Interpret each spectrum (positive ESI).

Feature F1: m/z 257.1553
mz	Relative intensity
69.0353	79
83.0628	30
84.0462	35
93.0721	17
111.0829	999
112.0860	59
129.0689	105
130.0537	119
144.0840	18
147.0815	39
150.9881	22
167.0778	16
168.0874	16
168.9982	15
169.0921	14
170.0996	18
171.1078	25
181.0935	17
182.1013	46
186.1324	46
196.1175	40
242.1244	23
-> Ranked ion formulas (unconfirmed): C17H21O2+, score 0.66. Under C17H21O2+: peaks explained: 129.0689 C10H9+, 111.0829 C7H11O+, 69.0353 C4H5O+. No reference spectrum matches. RT = 3.2 min

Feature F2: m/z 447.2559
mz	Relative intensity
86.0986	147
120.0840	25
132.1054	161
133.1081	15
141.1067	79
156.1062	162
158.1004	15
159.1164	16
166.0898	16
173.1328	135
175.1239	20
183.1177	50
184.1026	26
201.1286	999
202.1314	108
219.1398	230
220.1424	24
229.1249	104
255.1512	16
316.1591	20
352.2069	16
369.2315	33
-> Ion C21H36N4NaO5+, likely [M+Na]+ of C21H36N4O5; structure open. This ion alone may not settle the call. RT = 3.2 min.
Peak formulas, by exact mass: 86.0986 = C5H12N+; 183.1177 = C14H15+; 201.1286 = C14H17O+; 219.1398 = C14H19O2+; 229.1249 = C15H17O2+

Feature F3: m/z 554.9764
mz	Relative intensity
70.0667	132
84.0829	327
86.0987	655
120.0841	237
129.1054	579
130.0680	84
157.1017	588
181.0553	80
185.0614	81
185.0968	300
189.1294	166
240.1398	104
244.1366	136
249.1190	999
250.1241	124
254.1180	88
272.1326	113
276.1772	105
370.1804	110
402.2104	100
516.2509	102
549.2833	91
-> Small ions: 86.0987 C5H12N+, 84.0829 C5H10N+, 70.0667 C4H8N+. Possible markers: 86.0987 (leucine or isoleucine immonium), 84.0829 (lysine or pipecolate immonium). Formula: undetermined. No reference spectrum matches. RT = 3.3 min

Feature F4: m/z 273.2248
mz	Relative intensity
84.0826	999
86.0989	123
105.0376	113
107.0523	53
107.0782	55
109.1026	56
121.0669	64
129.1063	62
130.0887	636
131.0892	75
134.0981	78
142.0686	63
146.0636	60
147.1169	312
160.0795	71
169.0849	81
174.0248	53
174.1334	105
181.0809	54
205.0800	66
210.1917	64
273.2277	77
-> Small ions: 109.1026 C8H13+. Formula: undetermined. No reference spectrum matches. RT = 3.4 min

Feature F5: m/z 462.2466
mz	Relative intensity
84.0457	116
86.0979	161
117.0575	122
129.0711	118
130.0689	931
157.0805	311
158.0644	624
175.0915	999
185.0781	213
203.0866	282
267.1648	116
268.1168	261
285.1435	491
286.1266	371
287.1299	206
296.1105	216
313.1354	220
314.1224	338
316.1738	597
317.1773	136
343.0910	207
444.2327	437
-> Small ions: 86.0979 C5H12N+, 84.0457 C4H6NO+. Possible markers: 86.0979 (leucine or isoleucine immonium). Formula: undetermined. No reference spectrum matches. RT = 3.4 min

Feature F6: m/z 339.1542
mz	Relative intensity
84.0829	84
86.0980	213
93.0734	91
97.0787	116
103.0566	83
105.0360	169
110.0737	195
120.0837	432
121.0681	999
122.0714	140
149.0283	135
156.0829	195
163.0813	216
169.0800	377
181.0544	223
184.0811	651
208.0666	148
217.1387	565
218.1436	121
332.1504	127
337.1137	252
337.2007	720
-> Small ions: 86.0980 C5H12N+, 84.0829 C5H10N+. Possible markers: 86.0980 (leucine or isoleucine immonium). Formula: undetermined. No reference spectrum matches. RT = 3.4 min

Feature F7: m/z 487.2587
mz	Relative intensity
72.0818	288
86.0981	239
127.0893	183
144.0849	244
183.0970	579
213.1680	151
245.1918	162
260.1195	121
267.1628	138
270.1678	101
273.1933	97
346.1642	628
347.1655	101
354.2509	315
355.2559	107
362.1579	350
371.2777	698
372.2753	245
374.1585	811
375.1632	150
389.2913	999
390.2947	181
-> Small ions: 86.0981 C5H12N+, 72.0818 C4H10N+. Possible markers: 86.0981 (leucine or isoleucine immonium). Ranked ion formulas (unconfirmed): C22H39N4O6S+, score 0.16. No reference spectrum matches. RT = 3.4 min

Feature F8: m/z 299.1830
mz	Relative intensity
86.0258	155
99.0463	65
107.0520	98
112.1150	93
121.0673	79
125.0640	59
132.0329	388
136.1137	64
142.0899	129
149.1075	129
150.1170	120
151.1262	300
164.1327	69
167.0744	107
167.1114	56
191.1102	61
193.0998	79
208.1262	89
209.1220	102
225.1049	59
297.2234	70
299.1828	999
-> Small ions: 136.1137 C9H14N+, 99.0463 C5H7O2+, 86.0258 C3H4NO2+. Formula: undetermined. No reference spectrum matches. RT = 3.5 min

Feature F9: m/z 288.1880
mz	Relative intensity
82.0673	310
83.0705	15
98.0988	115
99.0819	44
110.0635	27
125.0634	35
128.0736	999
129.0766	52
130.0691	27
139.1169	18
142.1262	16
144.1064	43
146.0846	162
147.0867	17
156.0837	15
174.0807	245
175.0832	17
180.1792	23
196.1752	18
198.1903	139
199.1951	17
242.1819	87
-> Small ions: 98.0988 C6H12N+, 82.0673 C5H8N+. Formula: undetermined. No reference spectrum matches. RT = 3.5 min

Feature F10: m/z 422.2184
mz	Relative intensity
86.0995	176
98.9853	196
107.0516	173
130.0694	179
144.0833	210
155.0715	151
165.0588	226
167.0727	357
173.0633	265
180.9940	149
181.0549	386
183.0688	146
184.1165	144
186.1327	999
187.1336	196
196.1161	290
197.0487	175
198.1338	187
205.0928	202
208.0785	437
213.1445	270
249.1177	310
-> Best ion formula, uncertain: C22H32NO7+. This ion alone may not settle the call. RT = 3.6 min

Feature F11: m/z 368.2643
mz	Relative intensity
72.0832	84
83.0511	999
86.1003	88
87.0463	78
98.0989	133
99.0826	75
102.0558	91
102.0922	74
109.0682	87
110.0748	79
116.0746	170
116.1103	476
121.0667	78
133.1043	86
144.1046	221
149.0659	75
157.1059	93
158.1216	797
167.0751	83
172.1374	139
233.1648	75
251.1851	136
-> Small ions: 102.0558 C4H8NO2+, 99.0826 C6H11O+, 87.0463 C4H7O2+. Formula: undetermined. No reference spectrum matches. RT = 3.7 min

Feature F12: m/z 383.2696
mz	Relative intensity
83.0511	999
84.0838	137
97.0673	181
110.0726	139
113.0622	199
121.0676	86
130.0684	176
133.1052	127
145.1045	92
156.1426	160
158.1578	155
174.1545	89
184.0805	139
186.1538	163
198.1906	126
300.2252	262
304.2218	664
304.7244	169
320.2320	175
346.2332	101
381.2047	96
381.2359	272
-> Small ions: 113.0622 C6H9O2+, 83.0511 C5H7O+. Formula: undetermined. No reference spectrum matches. RT = 3.9 min

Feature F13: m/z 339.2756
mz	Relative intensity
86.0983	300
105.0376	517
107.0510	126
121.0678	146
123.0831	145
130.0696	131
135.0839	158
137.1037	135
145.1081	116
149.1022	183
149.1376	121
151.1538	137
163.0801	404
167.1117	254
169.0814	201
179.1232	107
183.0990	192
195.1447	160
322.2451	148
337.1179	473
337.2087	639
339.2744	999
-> Small ions: 86.0983 C5H12N+. Possible markers: 86.0983 (leucine or isoleucine immonium). Formula: undetermined. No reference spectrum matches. RT = 3.9 min

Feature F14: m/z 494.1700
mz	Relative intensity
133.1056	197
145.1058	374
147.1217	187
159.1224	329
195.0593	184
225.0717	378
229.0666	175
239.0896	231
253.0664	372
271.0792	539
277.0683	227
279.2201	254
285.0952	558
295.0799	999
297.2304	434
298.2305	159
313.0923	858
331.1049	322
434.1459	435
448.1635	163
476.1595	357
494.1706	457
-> Neutral losses: H2O to 476.1595, CH2O2 to 448.1635. Ranked ion formulas (unconfirmed): C20H32NO11S+, score 0.63. Under C20H32NO11S+: fragments: 476.1595 C20H30NO10S+, 448.1635 C19H30NO9S+, 434.1459 C18H28NO9S+, 295.0799 C14H15O7+, 239.0896 C16H15S+, 159.1224 C9H19S+, 147.1217 C8H19S+, 145.1058 C8H17S+, 133.1056 C7H17S+. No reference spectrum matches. RT = 4.1 min

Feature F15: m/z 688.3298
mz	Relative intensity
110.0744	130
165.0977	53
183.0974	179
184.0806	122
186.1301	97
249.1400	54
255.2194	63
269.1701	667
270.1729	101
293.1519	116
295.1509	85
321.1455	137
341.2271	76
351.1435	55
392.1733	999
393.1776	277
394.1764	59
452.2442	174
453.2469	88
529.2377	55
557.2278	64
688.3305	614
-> Formula: undetermined. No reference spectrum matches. RT = 4.1 min

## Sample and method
Source: Homo sapiens
Mass spectrometer: maXis
Study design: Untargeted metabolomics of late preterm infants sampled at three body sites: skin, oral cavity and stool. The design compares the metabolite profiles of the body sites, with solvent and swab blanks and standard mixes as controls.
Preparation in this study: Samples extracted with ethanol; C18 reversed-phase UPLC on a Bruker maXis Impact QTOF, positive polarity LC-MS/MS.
Method: C18 RP-UPLC maXis Impact positive mode
Material: feces
Clinical group: healthy late preterm infant
